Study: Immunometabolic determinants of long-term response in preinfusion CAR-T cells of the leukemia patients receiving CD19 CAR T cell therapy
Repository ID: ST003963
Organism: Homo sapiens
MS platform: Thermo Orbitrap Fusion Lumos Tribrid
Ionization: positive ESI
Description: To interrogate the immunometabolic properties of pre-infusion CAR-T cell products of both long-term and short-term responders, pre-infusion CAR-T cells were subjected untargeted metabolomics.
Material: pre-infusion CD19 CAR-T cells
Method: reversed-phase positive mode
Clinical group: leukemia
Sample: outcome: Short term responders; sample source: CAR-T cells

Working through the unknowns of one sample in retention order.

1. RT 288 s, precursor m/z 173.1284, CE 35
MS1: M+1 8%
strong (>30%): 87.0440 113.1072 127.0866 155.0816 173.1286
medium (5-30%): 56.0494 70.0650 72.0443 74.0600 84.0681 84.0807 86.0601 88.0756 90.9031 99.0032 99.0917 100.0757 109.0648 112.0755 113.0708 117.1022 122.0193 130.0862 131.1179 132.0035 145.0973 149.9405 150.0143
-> Likely formula C8H16N2O2 ([M+H]+, ion C8H17N2O2+).
Ranked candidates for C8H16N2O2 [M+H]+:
- 2-piperazin-1-ylethyl acetate, CC(=O)OCCN1CCNCC1, p=0.22
- 1-[4-(2-hydroxyethyl)piperazin-1-yl]ethanone, CC(=O)N1CCN(CCO)CC1, p=0.06
- other, p=0.72
Peaks:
- 173.1286 C8H17N2O2+ precursor
- 145.0973 C6H13N2O2+ loss of C2H4
- 131.1179 C6H15N2O+ loss of C2H2O
- 130.0862 C6H12NO2+ loss of C2H5N
- 127.0866 C6H11N2O+ loss of C2H6O
- 117.1022 C5H13N2O+ loss of C3H4O
- 113.1072 C6H13N2+ loss of C2H4O2
- 113.0708 C5H9N2O+ loss of C3H8O
- 112.0755 C6H10NO+ loss of C2H7NO
- 109.0648 C7H9O+ loss of CH8N2O
- 100.0757 C5H10NO+ loss of C3H7NO
- 99.0917 C5H11N2+ loss of C3H6O2
- 88.0756 C4H10NO+ loss of C4H7NO
- 87.0440 C4H7O2+ loss of C4H10N2
- 86.0601 C4H8NO+ loss of C4H9NO
- 84.0807 C5H10N+ loss of C3H7NO2
- 74.0600 C3H8NO+ loss of C5H9NO
- 72.0443 C3H6NO+
- 70.0650 C4H8N+
- 56.0494 C3H6N+

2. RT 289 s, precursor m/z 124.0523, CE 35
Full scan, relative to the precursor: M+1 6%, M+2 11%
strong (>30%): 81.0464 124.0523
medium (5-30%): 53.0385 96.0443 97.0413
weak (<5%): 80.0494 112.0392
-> Precursor loses HCN to 97.0413, HNCO to 81.0464. Fragments with one fitting formula: 96.0443 C5H6NO+, 80.0494 C5H6N+, 53.0385 C4H5+.

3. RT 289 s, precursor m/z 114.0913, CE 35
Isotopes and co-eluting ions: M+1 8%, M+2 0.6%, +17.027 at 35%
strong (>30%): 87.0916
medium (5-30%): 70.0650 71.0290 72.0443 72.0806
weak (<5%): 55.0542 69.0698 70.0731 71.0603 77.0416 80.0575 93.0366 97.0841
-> Ion formula C6H12NO+; adduct and structure open. Some main peaks are unassigned, so the spectrum may be mixed.

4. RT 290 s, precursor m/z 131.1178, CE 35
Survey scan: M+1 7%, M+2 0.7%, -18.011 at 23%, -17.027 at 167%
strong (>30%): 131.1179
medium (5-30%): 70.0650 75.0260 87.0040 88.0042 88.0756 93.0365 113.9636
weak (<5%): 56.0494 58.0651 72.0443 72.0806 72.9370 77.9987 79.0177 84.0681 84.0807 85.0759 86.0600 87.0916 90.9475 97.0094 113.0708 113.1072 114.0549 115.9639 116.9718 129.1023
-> Ion formula C6H15N2O+; adduct and structure open. May be an in-source fragment.

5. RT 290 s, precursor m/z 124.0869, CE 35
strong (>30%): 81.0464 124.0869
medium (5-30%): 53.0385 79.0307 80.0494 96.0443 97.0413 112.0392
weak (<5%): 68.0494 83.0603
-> Likely formula C6H9N3 ([M+H]+, ion C6H10N3+). The spectrum may be mixed.

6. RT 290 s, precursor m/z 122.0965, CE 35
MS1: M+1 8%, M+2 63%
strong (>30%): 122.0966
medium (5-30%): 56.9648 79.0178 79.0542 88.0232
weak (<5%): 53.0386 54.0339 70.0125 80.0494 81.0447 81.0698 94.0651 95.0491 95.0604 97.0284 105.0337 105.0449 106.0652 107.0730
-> Likely formula C8H11N ([M+H]+, ion C8H12N+).

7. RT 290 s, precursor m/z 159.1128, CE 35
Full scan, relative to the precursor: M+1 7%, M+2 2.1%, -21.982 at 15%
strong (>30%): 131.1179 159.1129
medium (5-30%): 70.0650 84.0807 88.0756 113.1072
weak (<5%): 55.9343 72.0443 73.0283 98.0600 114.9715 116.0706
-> Likely 4-(2-hydroxyethyl)piperazine-1-carbaldehyde, O=CN1CCN(CCO)CC1 (C7H14N2O2, [M+H]+).
Ranked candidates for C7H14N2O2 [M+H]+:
- 4-(2-hydroxyethyl)piperazine-1-carbaldehyde, O=CN1CCN(CCO)CC1, p=0.73
- 1-(2-hydroxyethyl)-3-methylpiperazin-2-one, CC1NCCN(CCO)C1=O, p=0.03
- other, p=0.24
Peaks:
- 159.1129 C7H15N2O2+ precursor
- 131.1179 C6H15N2O+ loss of CO
- 113.1072 C6H13N2+ loss of CH2O2
- 98.0600 C5H8NO+ loss of C2H7NO
- 88.0756 C4H10NO+ loss of C3H5NO
- 84.0807 C5H10N+ loss of C2H5NO2
- 73.0283 C3H5O2+ loss of C4H10N2
- 70.0650 C4H8N+ loss of C3H7NO2

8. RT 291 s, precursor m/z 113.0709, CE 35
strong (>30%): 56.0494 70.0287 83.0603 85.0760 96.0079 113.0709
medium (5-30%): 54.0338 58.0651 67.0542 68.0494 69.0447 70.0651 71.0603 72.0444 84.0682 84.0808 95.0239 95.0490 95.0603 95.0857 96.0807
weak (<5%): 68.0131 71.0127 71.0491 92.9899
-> Likely formula C5H8N2O ([M+H]+, ion C5H9N2O+). The spectrum may be mixed.
Ranked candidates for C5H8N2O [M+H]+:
- C1CNC(C2CO2)=N1 (in silico), p=0.05
- 3-methyl-2H-imidazole-1-carbaldehyde, CN1C=CN(C=O)C1, p=0.04
- 2-methyl-1,3-dihydroimidazole-2-carbaldehyde, CC1(C=O)NC=CN1, p=0.04
- 3-methyl-1,2-dihydroimidazole-2-carbaldehyde, CN1C=CNC1C=O, p=0.04
- other, p=0.83
Peaks:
- 113.0709 C5H9N2O+ precursor
- 95.0603 C5H7N2+ loss of H2O
- 85.0760 C4H9N2+ loss of CO
- 83.0603 C4H7N2+ loss of CH2O
- 72.0444 C3H6NO+ loss of C2H3N
- 71.0603 C3H7N2+ loss of C2H2O
- 71.0491 C4H7O+ loss of CH2N2
- 70.0651 C4H8N+ loss of HNCO
- 70.0287 C3H4NO+ loss of C2H5N
- 69.0447 C3H5N2+ loss of C2H4O
- 68.0494 C4H6N+ loss of CH3NO
- 68.0131 C3H2NO+ loss of C2H7N
- 58.0651 C3H8N+ loss of C2HNO
- 56.0494 C3H6N+ loss of C2H3NO
- 54.0338 C3H4N+ loss of C2H5NO
